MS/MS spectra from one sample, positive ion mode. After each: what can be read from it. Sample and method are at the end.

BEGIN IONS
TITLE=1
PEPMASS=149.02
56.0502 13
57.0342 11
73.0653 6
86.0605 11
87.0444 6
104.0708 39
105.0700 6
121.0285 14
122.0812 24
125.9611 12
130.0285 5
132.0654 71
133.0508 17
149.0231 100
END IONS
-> No confident formula. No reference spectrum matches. Elutes at 212 s.

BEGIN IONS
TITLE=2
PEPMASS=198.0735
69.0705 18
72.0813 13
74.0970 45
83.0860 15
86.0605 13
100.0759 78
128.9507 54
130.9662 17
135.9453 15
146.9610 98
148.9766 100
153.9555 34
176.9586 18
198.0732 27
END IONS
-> Low-mass fragments fit 100.0759 C5H10NO+, 86.0605 C4H8NO+, 74.0970 C4H12N+, 72.0813 C4H10N+, 69.0705 C5H9+. No confident formula. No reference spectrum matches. Elutes at 213 s.

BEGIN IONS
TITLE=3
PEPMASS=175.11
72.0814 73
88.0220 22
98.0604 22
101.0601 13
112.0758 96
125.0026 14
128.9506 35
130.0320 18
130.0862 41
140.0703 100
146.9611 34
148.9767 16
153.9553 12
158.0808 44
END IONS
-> Low-mass fragments fit 101.0601 C5H9O2+, 98.0604 C5H8NO+, 72.0814 C4H10N+. No confident formula. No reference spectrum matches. Elutes at 215 s.

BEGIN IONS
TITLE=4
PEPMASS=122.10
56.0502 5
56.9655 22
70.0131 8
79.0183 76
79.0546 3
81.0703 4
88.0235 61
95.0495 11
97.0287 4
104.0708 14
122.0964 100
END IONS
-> No confident formula. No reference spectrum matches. Elutes at 217 s.

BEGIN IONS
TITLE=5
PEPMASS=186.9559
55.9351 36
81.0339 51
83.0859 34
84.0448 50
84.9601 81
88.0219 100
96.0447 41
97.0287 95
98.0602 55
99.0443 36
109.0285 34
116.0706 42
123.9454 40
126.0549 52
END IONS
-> Reads as inorganic or metal-containing ion. This scan alone may not settle the call. Elutes at 217 s.

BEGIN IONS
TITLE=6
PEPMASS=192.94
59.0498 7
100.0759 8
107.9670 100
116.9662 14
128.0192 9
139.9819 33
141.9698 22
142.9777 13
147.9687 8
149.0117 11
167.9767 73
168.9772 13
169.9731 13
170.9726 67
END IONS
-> No confident formula. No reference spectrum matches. Elutes at 218 s.

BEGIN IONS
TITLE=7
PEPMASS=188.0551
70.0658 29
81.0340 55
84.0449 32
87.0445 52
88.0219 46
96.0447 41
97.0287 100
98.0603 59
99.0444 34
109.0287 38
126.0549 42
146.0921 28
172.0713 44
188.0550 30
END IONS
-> Low-mass fragments fit 126.0549 C6H8NO2+, 109.0287 C6H5O2+, 99.0444 C5H7O2+, 98.0603 C5H8NO+, 97.0287 C5H5O2+, 96.0447 C5H6NO+, 87.0445 C4H7O2+, 84.0449 C4H6NO+, 81.0340 C5H5O+, 70.0658 C4H8N+. Often a marker: 84.0449 (glutamate or glutamine fragment), 70.0658 (proline immonium); isomers are possible. No confident formula. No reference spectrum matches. Elutes at 218 s.

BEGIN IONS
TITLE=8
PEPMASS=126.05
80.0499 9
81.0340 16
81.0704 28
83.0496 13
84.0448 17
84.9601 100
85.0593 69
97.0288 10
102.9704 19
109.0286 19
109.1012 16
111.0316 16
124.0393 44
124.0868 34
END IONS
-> Low-mass fragments fit 81.0704 C6H9+. No confident formula. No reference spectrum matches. Elutes at 218 s.

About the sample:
Organism or sample type: Nostoc punctiforme
Instrument: Q Exactive
Preparation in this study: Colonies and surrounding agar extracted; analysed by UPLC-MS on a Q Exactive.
Extract: colony and surrounding agar
Strain: ATCC 29133 (PCC 73102)
Genotype: pks2 knockout
Medium: BG11 agar (with nitrogen)
Data set: Nostoc punctiforme ATCC 29133
